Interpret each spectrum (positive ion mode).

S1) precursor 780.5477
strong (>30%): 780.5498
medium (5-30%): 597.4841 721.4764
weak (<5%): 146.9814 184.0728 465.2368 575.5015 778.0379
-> Likely formula C42H80NO8P ([M+Na]+, ion C42H80NNaO8P+). Class: Glycerophospholipids. (p = 0.80). Observed at 388 s.
Peak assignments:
  146.9814 C2H5NaO4P+
  721.4764 C39H71NaO8P+
  780.5498 precursor

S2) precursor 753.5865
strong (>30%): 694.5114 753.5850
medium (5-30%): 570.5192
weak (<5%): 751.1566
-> Likely formula C41H83N2O6P ([M+Na]+, ion C41H83N2NaO6P+). Class: Sphingolipids. (p = 0.85). Observed at 397 s.
Peak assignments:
  694.5114 C38H74NNaO6P+
  753.5850 precursor

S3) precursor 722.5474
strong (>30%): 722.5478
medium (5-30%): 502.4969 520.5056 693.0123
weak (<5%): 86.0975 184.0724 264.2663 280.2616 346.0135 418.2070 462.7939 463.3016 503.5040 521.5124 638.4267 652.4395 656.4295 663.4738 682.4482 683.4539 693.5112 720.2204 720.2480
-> Likely the lipid PC O-34:4 (C42H78NO7P, [M+H-H2O]+). This scan alone may not settle the call. (p = 0.75). Observed at 354 s.
Peak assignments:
  184.0724 C5H15NO4P+
  264.2663 C18H34N+
  280.2616 C18H34NO+
  502.4969 C34H64NO+
  520.5056 C34H66NO2+
  663.4738 C39H68O6P+
  693.5112 C40H72NO6P+•
  722.5478 precursor

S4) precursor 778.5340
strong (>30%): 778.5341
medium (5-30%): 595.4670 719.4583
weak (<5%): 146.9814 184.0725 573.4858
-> Ion formula probably C42H78NNaO8P+. Class: Glycerophospholipids. (p = 0.51). Observed at 367 s.
Peak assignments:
  146.9814 C2H5NaO4P+
  719.4583 C39H69NaO8P+
  778.5341 precursor

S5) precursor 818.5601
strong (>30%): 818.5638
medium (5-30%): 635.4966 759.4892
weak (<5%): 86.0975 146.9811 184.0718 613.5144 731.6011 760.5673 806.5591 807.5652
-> Likely formula C45H82NO8P ([M+Na]+, ion C45H82NNaO8P+). Class: Glycerophospholipids. (p = 0.79). Observed at 398 s.
Peak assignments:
  146.9811 C2H5NaO4P+
  759.4892 C42H73NaO8P+
  818.5638 precursor

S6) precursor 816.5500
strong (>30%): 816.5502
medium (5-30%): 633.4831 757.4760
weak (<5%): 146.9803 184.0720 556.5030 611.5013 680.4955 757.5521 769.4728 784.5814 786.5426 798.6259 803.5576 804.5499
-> Likely formula C45H80NO8P ([M+Na]+, ion C45H80NNaO8P+). Class: Glycerophospholipids. (p = 0.85). Observed at 372 s.
Peak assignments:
  146.9803 C2H5NaO4P+
  556.5030 C35H67NNaO2+
  757.4760 C42H71NaO8P+
  786.5426 C44H78NNaO7P+
  816.5502 precursor

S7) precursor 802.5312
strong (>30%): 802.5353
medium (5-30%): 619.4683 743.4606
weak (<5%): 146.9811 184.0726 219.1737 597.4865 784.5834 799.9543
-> Likely the lipid PC 36:5 (C44H78NO8P, [M+Na]+). (p = 0.86). Observed at 363 s.
Peak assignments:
  146.9811 C2H5NaO4P+
  743.4606 C41H69NaO8P+
  802.5353 precursor

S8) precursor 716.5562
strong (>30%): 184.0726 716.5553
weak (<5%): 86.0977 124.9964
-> Likely formula C40H78NO7P ([M+H]+, ion C40H79NO7P+). Class: Glycerophospholipids. (p = 0.86). Observed at 376 s.
Peak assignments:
  184.0726 C5H15NO4P+
  716.5553 precursor

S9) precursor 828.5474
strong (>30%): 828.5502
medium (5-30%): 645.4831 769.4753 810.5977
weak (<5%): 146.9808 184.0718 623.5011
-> Likely formula C46H80NO8P ([M+Na]+, ion C46H80NNaO8P+). Class: Glycerophospholipids. (p = 0.89). Observed at 368 s.
Peak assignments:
  146.9808 C2H5NaO4P+
  769.4753 C43H71NaO8P+
  828.5502 precursor

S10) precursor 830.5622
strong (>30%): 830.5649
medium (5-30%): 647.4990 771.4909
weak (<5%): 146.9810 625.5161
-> Likely formula C46H82NO8P ([M+Na]+, ion C46H82NNaO8P+). Class: Glycerophospholipids. (p = 0.75). Observed at 391 s.
Peak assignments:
  146.9810 C2H5NaO4P+
  771.4909 C43H73NaO8P+
  830.5649 precursor

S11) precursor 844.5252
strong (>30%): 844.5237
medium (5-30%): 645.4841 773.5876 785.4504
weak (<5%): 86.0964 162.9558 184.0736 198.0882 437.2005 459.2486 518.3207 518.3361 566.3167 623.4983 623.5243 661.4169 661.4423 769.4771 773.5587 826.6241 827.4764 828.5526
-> Mass differences fit C3H9N to 785.4504. Fragments with one fitting formula: 86.0964 C5H12N+. Formula: undetermined. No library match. Observed at 378 s.

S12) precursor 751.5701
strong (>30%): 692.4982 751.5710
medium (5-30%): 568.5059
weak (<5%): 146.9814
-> Likely the lipid SM 36:2;O2 (C41H81N2O6P, [M+Na]+). (p = 0.82). Observed at 370 s.
Peak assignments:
  692.4982 C38H72NNaO6P+
  751.5710 precursor

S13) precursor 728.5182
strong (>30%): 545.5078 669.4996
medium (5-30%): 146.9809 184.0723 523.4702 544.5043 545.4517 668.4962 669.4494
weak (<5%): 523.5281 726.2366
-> Ion formula probably C38H76NNaO8P+. This ion alone may not settle the call. Observed at 369 s.

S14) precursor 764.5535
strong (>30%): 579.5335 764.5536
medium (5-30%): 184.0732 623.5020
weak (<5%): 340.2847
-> Ion formula probably C44H79NO7P+. This scan alone may not settle the call. (p = 0.57). Observed at 376 s.
Peak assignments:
  184.0732 C5H15NO4P+
  579.5335 C37H71O4+
  764.5536 precursor

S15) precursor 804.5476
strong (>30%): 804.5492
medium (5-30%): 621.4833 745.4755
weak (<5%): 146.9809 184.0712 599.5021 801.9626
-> Likely formula C44H80NO8P ([M+Na]+, ion C44H80NNaO8P+). Class: Glycerophospholipids. (p = 0.74). Observed at 368 s.
Peak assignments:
  146.9809 C2H5NaO4P+
  745.4755 C41H71NaO8P+
  804.5492 precursor

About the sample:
Source: Ovis aries
Study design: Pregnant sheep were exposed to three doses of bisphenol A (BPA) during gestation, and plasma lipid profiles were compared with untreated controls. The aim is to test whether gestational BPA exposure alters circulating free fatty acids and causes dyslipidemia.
Run details: treatment: gestational BPA; material: plasma; dose: medium
Project: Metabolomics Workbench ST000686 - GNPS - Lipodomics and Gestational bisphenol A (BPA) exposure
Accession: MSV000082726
